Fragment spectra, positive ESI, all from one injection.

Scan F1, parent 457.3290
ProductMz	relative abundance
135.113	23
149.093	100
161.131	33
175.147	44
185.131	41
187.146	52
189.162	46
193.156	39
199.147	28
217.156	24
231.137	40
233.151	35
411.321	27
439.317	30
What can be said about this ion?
Likely formula C29H44O4 ([M+H]+, ion C29H45O4+). (p = 0.84). tR 350 s.
Fragment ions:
- m/z 439.317 C29H43O3+ (loss of H2O)
- m/z 411.321 C28H43O2+ (loss of CH2O2)
- m/z 231.137 C15H19O2+
- m/z 199.147 C15H19+
- m/z 189.162 C14H21+
- m/z 185.131 C14H17+
- m/z 175.147 C13H19+
- m/z 161.131 C12H17+
Ranked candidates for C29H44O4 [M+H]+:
- 30-Norhederagenin, C=C1CCC2(C(=O)O)CCC3(C)C(=CCC4C5(C)CCC(O)C(C)(CO)C5CCC43C)C2C1: 0.11
- CC(C)=CCCC1=C2C(CC3(C)C2CC(O)C2C4(C)CCC(O)C(C)C4CCC23C)OC1=O: 0.04
- not listed: 0.85

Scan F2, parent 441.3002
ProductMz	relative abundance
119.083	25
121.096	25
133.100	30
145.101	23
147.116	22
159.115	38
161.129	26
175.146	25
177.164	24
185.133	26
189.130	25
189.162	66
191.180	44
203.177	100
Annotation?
Low-mass fragments fit 145.101 C11H13+. tR 351 s.

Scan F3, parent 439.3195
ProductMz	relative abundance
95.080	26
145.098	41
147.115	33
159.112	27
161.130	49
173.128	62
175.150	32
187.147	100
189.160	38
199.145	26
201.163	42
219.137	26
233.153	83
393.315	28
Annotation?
Composition C29H43O3+; not identified further. This scan alone may not settle the call. Much of the strong signal is not assigned to this ion. tR 362 s.

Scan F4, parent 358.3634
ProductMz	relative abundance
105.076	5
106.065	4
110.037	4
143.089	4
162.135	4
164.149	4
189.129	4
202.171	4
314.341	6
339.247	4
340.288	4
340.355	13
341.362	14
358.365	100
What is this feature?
Composition C22H48NO2+; not identified further. This scan alone may not settle the call. tR 369 s.

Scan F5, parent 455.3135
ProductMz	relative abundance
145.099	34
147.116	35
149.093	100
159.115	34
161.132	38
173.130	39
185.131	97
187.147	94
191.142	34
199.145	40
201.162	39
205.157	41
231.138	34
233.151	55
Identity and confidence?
Composition C29H43O4+; not identified further. (p = 1.00). tR 374 s.
Fragment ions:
- m/z 233.151 C15H21O2+
- m/z 231.138 C15H19O2+
- m/z 205.157 C14H21O+
- m/z 201.162 C15H21+
- m/z 191.142 C13H19O+
- m/z 187.147 C14H19+
- m/z 185.131 C14H17+
- m/z 161.132 C12H17+
- m/z 147.116 C11H15+

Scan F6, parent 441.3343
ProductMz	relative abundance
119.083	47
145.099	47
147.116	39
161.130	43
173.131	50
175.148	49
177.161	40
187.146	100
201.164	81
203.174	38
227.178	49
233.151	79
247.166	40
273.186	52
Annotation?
Composition C29H45O3+; not identified further. This scan alone may not settle the call. tR 374 s.

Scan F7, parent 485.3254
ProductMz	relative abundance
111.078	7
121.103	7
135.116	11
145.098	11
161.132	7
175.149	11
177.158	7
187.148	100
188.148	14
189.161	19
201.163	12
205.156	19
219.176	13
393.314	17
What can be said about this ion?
Ion formula probably C30H45O5+. (p = 0.89). tR 382 s.
Fragment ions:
- m/z 393.314 C28H41O+ (loss of C2H4O4)
- m/z 201.163 C15H21+
- m/z 187.148 C14H19+
- m/z 175.149 C13H19+
- m/z 161.132 C12H17+
- m/z 135.116 C10H15+

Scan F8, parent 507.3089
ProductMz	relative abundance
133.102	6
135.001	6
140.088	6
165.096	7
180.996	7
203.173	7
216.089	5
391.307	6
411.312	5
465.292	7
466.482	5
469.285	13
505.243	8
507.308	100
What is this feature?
Ion formula probably C30H44NaO5+. This ion alone may not settle the call. tR 383 s.

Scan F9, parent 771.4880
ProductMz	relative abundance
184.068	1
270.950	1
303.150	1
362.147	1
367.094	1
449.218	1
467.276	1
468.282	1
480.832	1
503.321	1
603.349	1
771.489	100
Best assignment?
Tentatively the lipid PS 34:5 (C40H68NO10P, [M+NH4]+). This scan alone may not settle the call. (p = 0.67). tR 385 s.

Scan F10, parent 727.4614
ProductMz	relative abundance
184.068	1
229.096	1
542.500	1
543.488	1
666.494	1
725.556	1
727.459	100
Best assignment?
Ion formula probably C37H68NaO12+. This ion alone may not settle the call. tR 387 s.

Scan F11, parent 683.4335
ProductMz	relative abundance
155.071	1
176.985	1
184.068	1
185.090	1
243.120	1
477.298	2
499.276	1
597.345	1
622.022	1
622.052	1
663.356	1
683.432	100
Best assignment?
Ion formula probably C35H64NaO11+. This ion alone may not settle the call. tR 389 s.

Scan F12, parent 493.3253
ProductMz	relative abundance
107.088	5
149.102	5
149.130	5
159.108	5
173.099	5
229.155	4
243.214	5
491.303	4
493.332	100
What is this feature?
Composition C30H46NaO4+; not identified further. This ion alone may not settle the call. tR 399 s.

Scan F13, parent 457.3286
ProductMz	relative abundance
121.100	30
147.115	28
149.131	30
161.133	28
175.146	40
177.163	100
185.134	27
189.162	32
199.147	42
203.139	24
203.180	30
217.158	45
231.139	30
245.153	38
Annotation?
Likely formula C29H44O4 ([M+H]+, ion C29H45O4+). (p = 0.80). tR 401 s.
Fragment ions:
- m/z 245.153 C16H21O2+
- m/z 231.139 C15H19O2+
- m/z 217.158 C15H21O+
- m/z 203.180 C15H23+
- m/z 199.147 C15H19+
- m/z 189.162 C14H21+
- m/z 185.134 C14H17+
- m/z 177.163 C13H21+
- m/z 161.133 C12H17+
- m/z 149.131 C11H17+
- m/z 147.115 C11H15+
- m/z 121.100 C9H13+

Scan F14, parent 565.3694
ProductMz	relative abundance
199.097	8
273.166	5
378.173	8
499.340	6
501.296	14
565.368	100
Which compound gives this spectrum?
Composition C30H54NaO8+; not identified further. This ion alone may not settle the call. tR 402 s.

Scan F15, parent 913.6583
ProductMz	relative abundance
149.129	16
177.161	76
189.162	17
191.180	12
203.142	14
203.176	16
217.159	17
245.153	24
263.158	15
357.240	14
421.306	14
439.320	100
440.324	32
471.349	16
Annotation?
Ion formula probably C58H89O8+. (p = 0.87). tR 404 s.
Fragment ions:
- m/z 471.349 C30H47O4+
- m/z 439.320 C29H43O3+
- m/z 421.306 C29H41O2+
- m/z 357.240 C23H33O3+
- m/z 245.153 C16H21O2+
- m/z 217.159 C15H21O+
- m/z 203.142 C14H19O+
- m/z 191.180 C14H23+
- m/z 189.162 C14H21+

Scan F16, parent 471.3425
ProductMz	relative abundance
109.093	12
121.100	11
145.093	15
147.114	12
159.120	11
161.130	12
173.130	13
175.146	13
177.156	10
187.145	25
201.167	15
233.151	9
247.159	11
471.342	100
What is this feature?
Composition C30H47O4+; not identified further. This scan alone may not settle the call. Much of the strong signal is not assigned to this ion. tR 404 s.

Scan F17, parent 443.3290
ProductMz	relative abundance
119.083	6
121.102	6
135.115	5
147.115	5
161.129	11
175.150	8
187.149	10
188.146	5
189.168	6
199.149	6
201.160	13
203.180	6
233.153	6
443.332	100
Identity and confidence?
Ranked ion formulas (unconfirmed): C24H47N2O3S+ (86% of fragment height). Low-mass fragments fit 121.102 C9H13+. tR 412 s.

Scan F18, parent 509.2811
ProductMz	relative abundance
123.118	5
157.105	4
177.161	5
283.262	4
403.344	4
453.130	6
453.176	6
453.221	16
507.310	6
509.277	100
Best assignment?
Ion formula probably C29H43NaO4P+. This ion alone may not settle the call. tR 424 s.

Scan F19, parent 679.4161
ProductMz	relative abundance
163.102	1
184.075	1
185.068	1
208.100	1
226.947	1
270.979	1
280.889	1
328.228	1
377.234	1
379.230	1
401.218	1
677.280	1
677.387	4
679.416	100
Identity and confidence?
Ion formula probably C39H60NaO8+. This scan alone may not settle the call. tR 442 s.

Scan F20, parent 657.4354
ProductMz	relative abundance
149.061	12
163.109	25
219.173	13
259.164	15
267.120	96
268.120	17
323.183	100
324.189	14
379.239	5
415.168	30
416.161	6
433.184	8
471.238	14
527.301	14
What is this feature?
[M+H]+ of C39H60O8; best candidate, uncertain: CC(C)(C)c1cc(CCC(=O)OCC(CO)(CO)COC(=O)CCc2cc(C(C)(C)C)c(O)c(C(C)(C)C)c2)cc(C(C)(C)C)c1O. (p = 0.63). tR 442 s.
Fragment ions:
- m/z 527.301 C31H43O7+
- m/z 471.238 C27H35O7+
- m/z 433.184 C23H29O8+
- m/z 323.183 C18H27O5+
- m/z 267.120 C14H19O5+
- m/z 219.173 C15H23O+
- m/z 149.061 C9H9O2+
Ranked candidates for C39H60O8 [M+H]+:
- CC(C)(C)c1cc(CCC(=O)OCC(CO)(CO)COC(=O)CCc2cc(C(C)(C)C)c(O)c(C(C)(C)C)c2)cc(C(C)(C)C)c1O: 0.63
- CC(C)(C)c1cc(CCC(=O)OCC(C)(COC(=O)CCc2cc(C(C)(C)C)c(O)c(C(C)(C)C)c2)C(O)O)cc(C(C)(C)C)c1O: 0.07
- not listed: 0.30

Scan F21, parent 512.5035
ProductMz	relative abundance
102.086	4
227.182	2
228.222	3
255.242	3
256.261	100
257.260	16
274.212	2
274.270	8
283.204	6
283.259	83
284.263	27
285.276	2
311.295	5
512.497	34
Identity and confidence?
Composition C32H66NO3+; not identified further. This scan alone may not settle the call. Much of the strong signal is not assigned to this ion. tR 454 s.

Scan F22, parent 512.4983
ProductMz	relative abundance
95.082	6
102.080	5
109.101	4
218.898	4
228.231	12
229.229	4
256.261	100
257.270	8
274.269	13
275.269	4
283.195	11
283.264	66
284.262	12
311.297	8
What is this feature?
Composition C32H66NO3+; not identified further. This scan alone may not settle the call. (p = 0.96). tR 457 s.
Fragment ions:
- m/z 283.264 C18H35O2+
- m/z 256.261 C16H34NO+
- m/z 228.231 C14H30NO+

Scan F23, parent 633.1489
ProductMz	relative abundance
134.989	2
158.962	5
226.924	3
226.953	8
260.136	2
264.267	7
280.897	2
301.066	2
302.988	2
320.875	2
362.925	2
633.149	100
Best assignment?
Likely siloxane background ion. This scan alone may not settle the call. (p = 0.93). tR 488 s.

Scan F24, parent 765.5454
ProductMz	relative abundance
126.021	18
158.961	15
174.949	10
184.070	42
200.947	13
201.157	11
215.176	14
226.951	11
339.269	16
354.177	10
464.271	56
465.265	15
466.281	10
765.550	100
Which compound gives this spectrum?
Tentatively the lipid SM 38:6;O3 (C43H77N2O7P, [M+H]+). This scan alone may not settle the call. (p = 0.68). tR 506 s.
Fragment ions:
- m/z 765.550 precursor
- m/z 215.176 C11H23N2O2+

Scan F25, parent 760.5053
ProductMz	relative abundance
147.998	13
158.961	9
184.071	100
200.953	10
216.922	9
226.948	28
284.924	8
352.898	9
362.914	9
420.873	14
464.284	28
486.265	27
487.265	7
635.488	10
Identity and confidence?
Likely the lipid PS 34:2 (C40H74NO10P, [M+H]+). This scan alone may not settle the call. (p = 0.78). tR 513 s.
Fragment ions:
- m/z 635.488 C38H67O7+
- m/z 487.265 C21H44O10P+
- m/z 184.071 C5H15NO4P+

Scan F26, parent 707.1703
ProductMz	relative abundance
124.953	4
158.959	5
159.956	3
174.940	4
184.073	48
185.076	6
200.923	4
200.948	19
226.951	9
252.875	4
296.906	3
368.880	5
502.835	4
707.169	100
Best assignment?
Likely siloxane background ion. This scan alone may not settle the call. (p = 0.93). tR 514 s.

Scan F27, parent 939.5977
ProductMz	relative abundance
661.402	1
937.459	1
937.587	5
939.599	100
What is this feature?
Ion formula probably C51H88O13P+. This scan alone may not settle the call. tR 516 s.

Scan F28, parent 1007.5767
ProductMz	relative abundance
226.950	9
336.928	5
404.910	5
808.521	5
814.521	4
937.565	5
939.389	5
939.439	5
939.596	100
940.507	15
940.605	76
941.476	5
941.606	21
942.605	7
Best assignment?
Ion formula probably C52H89NaO15P+. This ion alone may not settle the call. tR 516 s.

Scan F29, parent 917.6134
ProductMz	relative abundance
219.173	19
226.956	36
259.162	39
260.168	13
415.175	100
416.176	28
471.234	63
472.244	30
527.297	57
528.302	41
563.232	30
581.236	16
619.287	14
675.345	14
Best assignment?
Ion formula probably C56H85O10+. (p = 0.58). tR 518 s.
Fragment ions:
- m/z 675.345 C40H51O9+
- m/z 619.287 C36H43O9+
- m/z 581.236 C32H37O10+
- m/z 563.232 C32H35O9+
- m/z 527.297 C31H43O7+
- m/z 415.175 C23H27O7+
- m/z 219.173 C15H23O+
Ranked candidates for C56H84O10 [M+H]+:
- CC(C)(C)c1cc(CCC(=O)OCC(CO)(COC(=O)CCc2cc(C(C)(C)C)c(O)c(C(C)(C)C)c2)COC(=O)CCc2cc(C(C)(C)C)c(O)c(C(C)(C)C)c2)cc(C(C)(C)C)c1O: 0.41
- not listed: 0.59

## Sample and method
Source given for the study: animalia
Instrument: maXis
Preparation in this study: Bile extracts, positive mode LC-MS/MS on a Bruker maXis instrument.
Method: positive mode LC-MS/MS, maXis
Material: bile
Dataset: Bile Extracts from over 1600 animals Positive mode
Tags: Bile Acids, Animals, Bile Salts
